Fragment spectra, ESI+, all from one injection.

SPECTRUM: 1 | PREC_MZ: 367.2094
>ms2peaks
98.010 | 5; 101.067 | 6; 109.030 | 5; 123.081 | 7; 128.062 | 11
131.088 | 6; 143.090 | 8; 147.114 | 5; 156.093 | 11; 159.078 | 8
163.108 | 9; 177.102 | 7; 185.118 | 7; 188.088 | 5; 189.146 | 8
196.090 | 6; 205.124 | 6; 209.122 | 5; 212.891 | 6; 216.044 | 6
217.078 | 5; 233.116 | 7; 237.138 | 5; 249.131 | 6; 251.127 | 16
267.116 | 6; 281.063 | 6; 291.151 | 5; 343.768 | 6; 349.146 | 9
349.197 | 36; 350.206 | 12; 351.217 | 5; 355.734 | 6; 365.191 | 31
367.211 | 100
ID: Ion formula probably C18H32NaO6+. A better scan would help confirm this. Observed at 3.5 min.

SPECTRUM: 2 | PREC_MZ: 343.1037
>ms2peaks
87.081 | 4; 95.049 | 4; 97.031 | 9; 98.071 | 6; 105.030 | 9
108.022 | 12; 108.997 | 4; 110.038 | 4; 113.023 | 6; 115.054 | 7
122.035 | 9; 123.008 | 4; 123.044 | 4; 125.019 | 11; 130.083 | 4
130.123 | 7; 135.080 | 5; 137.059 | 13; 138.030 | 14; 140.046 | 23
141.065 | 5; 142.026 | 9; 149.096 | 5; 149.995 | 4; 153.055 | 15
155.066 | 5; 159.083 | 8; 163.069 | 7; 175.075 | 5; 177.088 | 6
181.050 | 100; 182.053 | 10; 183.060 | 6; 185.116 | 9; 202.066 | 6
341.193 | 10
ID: The ion is C15H19O9+. A better scan would help confirm this. Observed at 3.3 min.
Fragment ions: 87.081: C5H11O+ | 95.049: C6H7O+ | 113.023: C5H5O3+ | 115.054: C9H7+ | 123.044: C7H7O2+ | 135.080: C9H11O+ | 137.059: C8H9O2+ | 140.046: C7H8O3+• | 149.096: C10H13O+ (C5H6O8 lost) | 153.055: C8H9O3+ (C7H10O6 lost) | 175.075: C11H11O2+ (C4H8O7 lost) | 181.050: C9H9O4+ (C6H10O5 lost)

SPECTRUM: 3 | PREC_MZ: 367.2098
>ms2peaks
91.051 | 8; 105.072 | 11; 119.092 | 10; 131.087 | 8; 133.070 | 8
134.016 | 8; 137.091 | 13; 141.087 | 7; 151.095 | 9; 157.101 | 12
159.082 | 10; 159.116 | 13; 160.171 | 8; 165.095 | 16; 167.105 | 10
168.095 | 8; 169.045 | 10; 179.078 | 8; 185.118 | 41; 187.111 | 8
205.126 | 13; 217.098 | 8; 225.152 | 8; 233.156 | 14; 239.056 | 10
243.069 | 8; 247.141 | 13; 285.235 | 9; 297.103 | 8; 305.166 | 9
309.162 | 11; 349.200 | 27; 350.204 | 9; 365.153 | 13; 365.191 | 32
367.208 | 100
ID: Ion formula probably C18H32NaO6+. A better scan would help confirm this. Observed at 3.5 min.

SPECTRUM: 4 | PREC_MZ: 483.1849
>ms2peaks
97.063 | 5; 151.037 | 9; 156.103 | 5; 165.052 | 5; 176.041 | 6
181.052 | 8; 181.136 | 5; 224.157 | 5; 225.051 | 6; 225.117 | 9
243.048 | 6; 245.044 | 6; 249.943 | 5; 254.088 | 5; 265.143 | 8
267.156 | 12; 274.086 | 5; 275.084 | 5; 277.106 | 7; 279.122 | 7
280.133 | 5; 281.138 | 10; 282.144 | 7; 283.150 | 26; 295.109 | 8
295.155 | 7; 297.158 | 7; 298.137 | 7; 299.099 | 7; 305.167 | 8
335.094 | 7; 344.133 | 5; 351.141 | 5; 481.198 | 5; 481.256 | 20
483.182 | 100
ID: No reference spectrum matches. Formula: undetermined. Precursor loses C5H8O4 to 351.141. By mass alone: 156.103 C8H14NO2+. Observed at 3.0 min.

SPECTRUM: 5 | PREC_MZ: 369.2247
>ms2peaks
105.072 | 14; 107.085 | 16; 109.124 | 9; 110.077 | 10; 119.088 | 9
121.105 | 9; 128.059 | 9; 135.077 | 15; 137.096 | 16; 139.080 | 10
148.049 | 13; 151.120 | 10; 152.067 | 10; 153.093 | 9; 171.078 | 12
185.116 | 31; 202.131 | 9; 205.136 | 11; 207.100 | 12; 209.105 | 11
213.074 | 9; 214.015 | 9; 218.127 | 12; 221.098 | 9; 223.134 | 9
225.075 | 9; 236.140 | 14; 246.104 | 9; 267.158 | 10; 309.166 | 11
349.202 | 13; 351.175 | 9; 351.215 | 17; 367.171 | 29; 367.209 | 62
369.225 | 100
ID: Possibly a dimer of the ion at 185.116. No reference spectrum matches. Formula: undetermined. Precursor loses H2O to 351.215. By mass alone: 107.085 C8H11+. Observed at 3.2 min.

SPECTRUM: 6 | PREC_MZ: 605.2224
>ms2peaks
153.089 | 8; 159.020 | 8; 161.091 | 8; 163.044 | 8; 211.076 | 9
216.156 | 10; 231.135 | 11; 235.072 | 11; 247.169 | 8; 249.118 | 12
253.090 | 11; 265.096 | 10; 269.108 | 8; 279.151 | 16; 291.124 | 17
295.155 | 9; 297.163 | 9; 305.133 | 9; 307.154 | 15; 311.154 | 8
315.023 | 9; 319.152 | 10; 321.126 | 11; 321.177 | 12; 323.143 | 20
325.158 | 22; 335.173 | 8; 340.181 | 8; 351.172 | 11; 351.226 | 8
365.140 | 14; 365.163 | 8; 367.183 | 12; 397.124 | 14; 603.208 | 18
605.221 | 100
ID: [M+Na]+ of C28H38O13; a weak lead is Lyoniresinol 9'-glucoside, COc1cc(C2c3c(cc(OC)c(O)c3OC)CC(CO)C2COC2OC(CO)C(O)C(O)C2O)cc(OC)c1O or something close to it. A better scan would help confirm this. Observed at 3.1 min.
Candidates for C28H38O13 [M+Na]+, with the chance of each: Lyoniresinol 9'-glucoside, COc1cc(C2c3c(cc(OC)c(O)c3OC)CC(CO)C2COC2OC(CO)C(O)C(O)C2O)cc(OC)c1O: 51% | Lyoniresinol 9-glucoside, COc1cc(C2c3c(cc(OC)c(O)c3OC)CC(COC3OC(CO)C(O)C(O)C3O)C2CO)cc(OC)c1O: 7% | Tortoside B (Manglieside E), COc1cc(C2OCC(Cc3cc(OC)c(OC4OC(CO)C(O)C(O)C4O)c(OC)c3)C2CO)cc(OC)c1O: 3% | something else: 39%
Fragment ions: 153.089: C7H14NaO2+ | 211.076: C14H11O2+ | 231.135: C13H20NaO2+ | 235.072: C14H12NaO2+ | 247.169: C16H23O2+ | 253.090: C9H17O8+ | 291.124: C16H19O5+ | 295.155: C16H23O5+ | 305.133: C24H17+ | 307.154: C17H23O5+ | 323.143: C24H19O+ | 351.172: C26H23O+ | 365.140: C13H26NaO10+ | 397.124: C20H22NaO7+ | 605.221: precursor

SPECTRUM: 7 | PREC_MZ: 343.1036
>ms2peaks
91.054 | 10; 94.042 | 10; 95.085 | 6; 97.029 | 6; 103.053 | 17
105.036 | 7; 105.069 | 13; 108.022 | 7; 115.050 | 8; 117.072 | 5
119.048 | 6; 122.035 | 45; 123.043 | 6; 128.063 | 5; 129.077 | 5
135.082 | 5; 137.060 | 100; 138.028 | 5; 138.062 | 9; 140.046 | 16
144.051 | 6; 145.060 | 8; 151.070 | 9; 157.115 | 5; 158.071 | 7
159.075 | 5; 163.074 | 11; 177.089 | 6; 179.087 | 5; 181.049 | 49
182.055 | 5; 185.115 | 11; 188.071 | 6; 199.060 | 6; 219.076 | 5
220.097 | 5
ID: Ion formula probably C15H19O9+. A better scan would help confirm this. Observed at 3.4 min.
Candidates for C15H20O10 [M+H-H2O]+, with the chance of each: COc1cc(C(=O)OCC2OC(O)C(O)C(O)C2O)cc(OC)c1O: 27% | Benzoic acid + 1O, 2MeO, O-Hex, COc1cc(C(=O)OC2OC(CO)C(O)C(O)C2O)cc(OC)c1O: 4% | COc1cc(C(=O)OCC(O)C(O)C(O)C(O)C=O)cc(OC)c1O (in silico): 3% | something else: 66%
Fragment ions: 91.054: C7H7+ | 94.042: C6H6O+• | 95.085: C7H11+ | 97.029: C5H5O2+ | 103.053: C8H7+ | 105.069: C8H9+ | 123.043: C7H7O2+ | 137.060: C8H9O2+ | 140.046: C7H8O3+• | 163.074: C10H11O2+ (C5H8O7 lost) | 181.049: C9H9O4+ (C6H10O5 lost) | 199.060: C9H11O5+ (C6H8O4 lost)

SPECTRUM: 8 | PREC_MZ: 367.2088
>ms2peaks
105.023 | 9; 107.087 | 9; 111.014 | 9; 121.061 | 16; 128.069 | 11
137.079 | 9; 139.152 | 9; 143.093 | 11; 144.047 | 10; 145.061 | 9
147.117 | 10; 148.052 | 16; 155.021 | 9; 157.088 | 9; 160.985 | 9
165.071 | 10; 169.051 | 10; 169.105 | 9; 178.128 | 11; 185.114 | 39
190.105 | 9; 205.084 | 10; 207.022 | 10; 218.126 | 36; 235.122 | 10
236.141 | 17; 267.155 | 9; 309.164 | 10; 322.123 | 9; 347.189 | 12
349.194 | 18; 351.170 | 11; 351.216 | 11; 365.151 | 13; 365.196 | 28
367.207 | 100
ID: Ion formula probably C18H32NaO6+. The call may need more than this one scan. Observed at 3.2 min.

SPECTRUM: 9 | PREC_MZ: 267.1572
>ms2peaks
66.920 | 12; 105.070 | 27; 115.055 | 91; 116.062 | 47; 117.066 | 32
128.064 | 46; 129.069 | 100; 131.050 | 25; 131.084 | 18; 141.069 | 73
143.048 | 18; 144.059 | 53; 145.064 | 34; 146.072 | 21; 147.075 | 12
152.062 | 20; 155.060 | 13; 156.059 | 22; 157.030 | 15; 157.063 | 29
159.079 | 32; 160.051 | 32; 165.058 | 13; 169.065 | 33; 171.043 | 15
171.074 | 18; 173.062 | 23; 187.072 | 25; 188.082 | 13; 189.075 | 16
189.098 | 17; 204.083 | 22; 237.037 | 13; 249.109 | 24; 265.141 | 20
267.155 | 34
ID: Ion formula probably C15H23O4+. A better scan would help confirm this. Observed at 3.1 min.

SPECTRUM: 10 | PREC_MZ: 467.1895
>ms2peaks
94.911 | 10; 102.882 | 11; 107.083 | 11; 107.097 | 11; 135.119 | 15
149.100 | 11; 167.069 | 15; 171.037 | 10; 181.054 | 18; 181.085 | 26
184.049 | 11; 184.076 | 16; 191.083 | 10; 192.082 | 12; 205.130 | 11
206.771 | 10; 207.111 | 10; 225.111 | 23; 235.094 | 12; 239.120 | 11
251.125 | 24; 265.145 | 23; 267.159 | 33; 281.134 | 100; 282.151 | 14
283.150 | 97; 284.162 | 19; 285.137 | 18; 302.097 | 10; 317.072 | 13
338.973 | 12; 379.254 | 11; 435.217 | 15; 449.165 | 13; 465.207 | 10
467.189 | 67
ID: Ion formula probably C21H32NaO10+. Another ion of the same compound would help confirm this. Observed at 3.0 min.

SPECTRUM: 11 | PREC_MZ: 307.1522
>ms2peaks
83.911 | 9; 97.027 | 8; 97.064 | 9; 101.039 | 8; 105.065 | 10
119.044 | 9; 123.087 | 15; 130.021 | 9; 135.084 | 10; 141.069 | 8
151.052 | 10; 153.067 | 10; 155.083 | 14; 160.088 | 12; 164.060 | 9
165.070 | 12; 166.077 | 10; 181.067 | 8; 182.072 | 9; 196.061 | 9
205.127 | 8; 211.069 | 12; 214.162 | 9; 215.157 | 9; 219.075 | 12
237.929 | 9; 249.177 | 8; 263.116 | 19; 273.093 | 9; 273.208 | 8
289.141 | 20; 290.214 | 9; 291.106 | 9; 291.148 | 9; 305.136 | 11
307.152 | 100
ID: Ion formula probably C17H23O5+. A better scan would help confirm this. Observed at 3.5 min.

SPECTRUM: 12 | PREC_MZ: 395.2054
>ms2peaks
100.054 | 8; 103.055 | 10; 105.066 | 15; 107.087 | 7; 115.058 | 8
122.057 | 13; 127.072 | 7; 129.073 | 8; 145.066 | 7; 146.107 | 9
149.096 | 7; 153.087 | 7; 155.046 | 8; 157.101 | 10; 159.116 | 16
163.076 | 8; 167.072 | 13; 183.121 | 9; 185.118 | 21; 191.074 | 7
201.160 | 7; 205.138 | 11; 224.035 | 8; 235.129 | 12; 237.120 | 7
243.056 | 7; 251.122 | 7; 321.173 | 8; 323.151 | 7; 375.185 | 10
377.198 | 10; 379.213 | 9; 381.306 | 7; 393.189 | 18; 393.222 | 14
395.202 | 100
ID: Ion formula probably C19H32NaO7+. Another ion of the same compound would help confirm this. Observed at 3.5 min.

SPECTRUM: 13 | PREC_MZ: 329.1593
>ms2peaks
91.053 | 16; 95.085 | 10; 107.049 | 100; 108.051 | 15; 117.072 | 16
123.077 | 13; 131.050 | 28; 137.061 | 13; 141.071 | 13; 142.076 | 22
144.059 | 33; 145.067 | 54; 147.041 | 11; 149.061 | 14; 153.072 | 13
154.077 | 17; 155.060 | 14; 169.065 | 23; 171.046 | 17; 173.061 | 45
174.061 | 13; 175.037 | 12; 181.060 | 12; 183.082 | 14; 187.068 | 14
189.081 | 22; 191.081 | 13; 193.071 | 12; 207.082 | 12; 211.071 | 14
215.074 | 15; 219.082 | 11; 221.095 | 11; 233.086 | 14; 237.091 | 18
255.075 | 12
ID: C16H25O7+; most likely C16H24O7 as [M+H]+. No structure assigned. Much of the strong signal is not assigned to this ion. Observed at 3.1 min.

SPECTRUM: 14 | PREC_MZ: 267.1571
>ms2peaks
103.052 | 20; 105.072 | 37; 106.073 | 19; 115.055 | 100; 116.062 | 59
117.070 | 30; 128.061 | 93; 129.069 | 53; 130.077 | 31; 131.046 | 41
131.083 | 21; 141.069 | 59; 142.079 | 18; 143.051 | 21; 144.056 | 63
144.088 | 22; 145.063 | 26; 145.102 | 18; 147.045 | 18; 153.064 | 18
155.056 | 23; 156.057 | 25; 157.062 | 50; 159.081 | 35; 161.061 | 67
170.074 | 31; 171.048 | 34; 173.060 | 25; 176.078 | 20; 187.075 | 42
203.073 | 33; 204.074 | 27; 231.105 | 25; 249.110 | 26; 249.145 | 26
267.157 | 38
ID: C13H24NaO4+; most likely C13H24O4 as [M+Na]+. No structure assigned. Observed at 3.1 min.

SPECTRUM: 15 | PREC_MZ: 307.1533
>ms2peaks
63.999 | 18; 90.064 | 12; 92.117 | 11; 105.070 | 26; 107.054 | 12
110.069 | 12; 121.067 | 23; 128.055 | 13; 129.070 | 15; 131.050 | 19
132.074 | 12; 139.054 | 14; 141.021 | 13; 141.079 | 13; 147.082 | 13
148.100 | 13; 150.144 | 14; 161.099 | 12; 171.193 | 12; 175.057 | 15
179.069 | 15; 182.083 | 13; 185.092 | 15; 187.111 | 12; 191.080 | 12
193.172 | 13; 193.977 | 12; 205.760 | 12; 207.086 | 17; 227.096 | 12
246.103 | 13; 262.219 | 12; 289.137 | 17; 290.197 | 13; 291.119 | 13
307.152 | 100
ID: Ion formula probably C17H23O5+. Much of the strong signal is not assigned to this ion. Observed at 3.5 min.

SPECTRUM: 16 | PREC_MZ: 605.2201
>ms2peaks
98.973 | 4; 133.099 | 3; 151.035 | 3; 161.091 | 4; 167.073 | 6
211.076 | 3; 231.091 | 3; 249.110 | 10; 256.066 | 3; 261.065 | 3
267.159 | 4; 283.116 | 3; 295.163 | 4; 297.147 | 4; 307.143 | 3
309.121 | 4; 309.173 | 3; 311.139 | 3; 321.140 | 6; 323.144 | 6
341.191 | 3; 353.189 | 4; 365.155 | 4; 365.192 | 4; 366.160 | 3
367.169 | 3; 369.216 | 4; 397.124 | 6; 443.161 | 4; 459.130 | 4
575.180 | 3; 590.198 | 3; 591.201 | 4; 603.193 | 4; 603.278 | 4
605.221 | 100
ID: The ion is C28H38NaO13+. A better scan would help confirm this. Observed at 3.2 min.

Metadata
Species named by the depositors: Homo sapiens
Acquired on: maXis
Study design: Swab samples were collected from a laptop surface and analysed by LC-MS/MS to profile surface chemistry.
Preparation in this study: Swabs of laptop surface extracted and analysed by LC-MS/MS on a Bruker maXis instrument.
Setting: laptop surface
Material: laptop surface swab
Reinjection: yes
Project: laptop v3
